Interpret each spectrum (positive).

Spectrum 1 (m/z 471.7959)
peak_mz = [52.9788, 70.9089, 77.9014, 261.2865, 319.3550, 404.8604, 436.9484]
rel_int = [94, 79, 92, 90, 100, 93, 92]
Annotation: Likely inorganic or metal-containing ion. tR 1800 s. CE 23.

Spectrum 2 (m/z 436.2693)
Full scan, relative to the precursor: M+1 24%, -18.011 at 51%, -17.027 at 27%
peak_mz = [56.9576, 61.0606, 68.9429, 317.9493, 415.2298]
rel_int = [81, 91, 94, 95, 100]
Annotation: Best ion formula, uncertain: C24H38NO6+. Some main peaks are unassigned, so the spectrum may be mixed. tR 1800 s. CE 23.

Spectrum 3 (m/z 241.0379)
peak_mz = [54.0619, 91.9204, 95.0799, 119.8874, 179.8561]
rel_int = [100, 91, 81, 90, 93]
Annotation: Likely inorganic or metal-containing ion. tR 1788 s. CE 23.

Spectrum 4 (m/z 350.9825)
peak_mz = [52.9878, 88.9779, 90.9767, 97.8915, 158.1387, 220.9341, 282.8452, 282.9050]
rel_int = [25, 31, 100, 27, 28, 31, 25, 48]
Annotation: Likely inorganic or metal-containing ion. tR 1799 s. CE 23.

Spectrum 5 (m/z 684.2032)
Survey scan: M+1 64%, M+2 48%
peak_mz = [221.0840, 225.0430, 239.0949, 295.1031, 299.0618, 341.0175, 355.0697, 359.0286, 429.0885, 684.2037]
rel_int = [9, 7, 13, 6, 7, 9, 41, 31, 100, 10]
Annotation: Likely siloxane background ion. tR 1800 s. CE 23.

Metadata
Sample origin: Homo sapiens
MS platform: Thermo Orbitrap Exploris 240
Time: 72 hours post infection
Strain: HFF-hTERT fibroblasts
Treatment: HCMV infection (TB40/E-GFP)
Material: cultured fibroblast cells
Sample: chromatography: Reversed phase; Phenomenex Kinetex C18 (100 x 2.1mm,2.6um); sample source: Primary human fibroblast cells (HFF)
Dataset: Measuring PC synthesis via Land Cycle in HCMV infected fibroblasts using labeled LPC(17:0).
